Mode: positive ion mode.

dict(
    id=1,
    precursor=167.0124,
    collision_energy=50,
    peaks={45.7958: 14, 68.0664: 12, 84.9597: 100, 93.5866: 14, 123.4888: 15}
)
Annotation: Reads as inorganic or metal-containing ion. This scan alone may not settle the call. Confidence 0.78. Retention 11.0 min.

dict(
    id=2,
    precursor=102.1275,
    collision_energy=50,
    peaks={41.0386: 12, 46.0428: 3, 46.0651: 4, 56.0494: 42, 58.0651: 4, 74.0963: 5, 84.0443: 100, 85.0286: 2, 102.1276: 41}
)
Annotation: Composition C6H16N+; not identified further. Some main peaks are unassigned, so the spectrum may be mixed. The spectrum may be mixed. Retention 11.0 min.

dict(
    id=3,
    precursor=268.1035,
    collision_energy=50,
    peaks={68.1034: 9, 94.3539: 10, 94.3616: 15, 136.0616: (100, "C5H6N5+ (C5H8O4 lost)"), 143.3914: 9}
)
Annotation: Composition C10H14N5O4+; not identified further. This scan alone may not settle the call. Confidence 0.97. Retention 11.0 min.
Ranked candidates for C10H13N5O4 [M+H]+: 2-(hydroxymethyl)-5-(2-imino-1H-purin-9-yl)oxolane-3,4-diol, N=c1nc2c(c[nH]1)ncn2C1OC(CO)C(O)C1O (14%); Adenosine, Nc1ncnc2c1ncn2C1OC(CO)C(O)C1O (5%); 2-(6-aminopurin-9-yl)oxane-3,4,5-triol, Nc1ncnc2c1ncn2C1OCC(O)C(O)C1O (4%); not listed (77%)

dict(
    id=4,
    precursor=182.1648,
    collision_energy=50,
    peaks={66.0093: 45, 67.7319: 40, 139.1228: (100, "C8H15N2+ (C2H5N lost)")}
)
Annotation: Composition C10H20N3+; not identified further. This scan alone may not settle the call. Confidence 0.92. Retention 11.0 min.

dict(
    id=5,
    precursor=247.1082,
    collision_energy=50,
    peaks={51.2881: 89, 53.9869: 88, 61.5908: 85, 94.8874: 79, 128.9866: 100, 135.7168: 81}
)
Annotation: Composition C8H20N2NaO3S+; not identified further. This ion alone may not settle the call. Some main peaks are unassigned, so the spectrum may be mixed. The spectrum may be mixed. Retention 11.0 min.

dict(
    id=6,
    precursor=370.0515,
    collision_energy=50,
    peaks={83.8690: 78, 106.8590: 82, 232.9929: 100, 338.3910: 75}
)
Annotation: Composition C10H14N5NaO7P+; not identified further. This scan alone may not settle the call. Some main peaks are unassigned, so the spectrum may be mixed. Retention 11.0 min.

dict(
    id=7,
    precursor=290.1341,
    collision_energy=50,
    peaks={58.0652: (100, "C3H8N+"), 78.9781: 33, 84.0441: (43, "C4H6NO+"), 106.9449: 35, 135.9793: 38}
)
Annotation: Tentatively Ophthalmic acid, CCC(N)C(=O)N(CC(=O)O)C(=O)CCC(N)C(=O)O or a related isomer (C11H19N3O6, [M+H]+). This scan alone may not settle the call. Confidence 0.61. Retention 11.0 min.
Ranked candidates for C11H19N3O6 [M+H]+: Ophthalmic acid, CCC(N)C(=O)N(CC(=O)O)C(=O)CCC(N)C(=O)O (61%); not listed (39%)

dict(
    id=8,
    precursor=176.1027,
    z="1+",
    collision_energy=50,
    peaks={69.3862: 67, 70.0652: (100, "C4H8N+ (C2H6N2O3 lost)"), 113.0717: (72, "C5H9N2O+ (CH5NO2 lost)"), 118.7292: 65}
)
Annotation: Composition C6H14N3O3+; not identified further. Class: Carboxylic acids and derivatives. Confidence 1.00. Retention 11.0 min.
Ranked candidates for C6H13N3O3 [M+H]+: Citrulline, NC(=O)NCCCC(N)C(=O)O (15%); not listed (85%)

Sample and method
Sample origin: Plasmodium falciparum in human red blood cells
Instrument: Thermo Orbitrap Exploris 240
Material: red blood cells
Health: infected
Strain: PfD7-GFP
Dose: 41 µM
Time: 8 h
Run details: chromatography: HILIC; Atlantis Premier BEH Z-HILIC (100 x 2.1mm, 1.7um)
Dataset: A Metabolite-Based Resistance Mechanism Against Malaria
